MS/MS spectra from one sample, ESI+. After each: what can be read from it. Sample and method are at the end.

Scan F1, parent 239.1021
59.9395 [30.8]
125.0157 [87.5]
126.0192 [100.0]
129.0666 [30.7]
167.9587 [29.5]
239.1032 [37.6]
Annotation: The ion is C13H17ClNO+. What was isolated is the M+1 isotope of that ion. Retention time: 32.0 min. CE 53.

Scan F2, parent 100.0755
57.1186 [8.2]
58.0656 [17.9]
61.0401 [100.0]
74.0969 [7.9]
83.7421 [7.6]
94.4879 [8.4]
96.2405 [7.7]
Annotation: Tentative composition C5H10NO+. Much of the strong signal is not assigned to this ion. Retention time: 32.0 min. CE 53.

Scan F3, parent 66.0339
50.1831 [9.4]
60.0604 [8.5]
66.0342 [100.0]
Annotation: Tentative composition C4H4N+. This ion alone may not settle the call. Retention time: 32.0 min. CE 53.

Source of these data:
Sample origin: Rattus norvegicus
Instrument: Thermo Q Exactive Orbitrap
Time: 3 weeks treatment
Treatment: fluoxetine
Dose: 15 mg/kg/day
Health: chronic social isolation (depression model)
Material: serum
Sample: group: Chronic social isolation
Data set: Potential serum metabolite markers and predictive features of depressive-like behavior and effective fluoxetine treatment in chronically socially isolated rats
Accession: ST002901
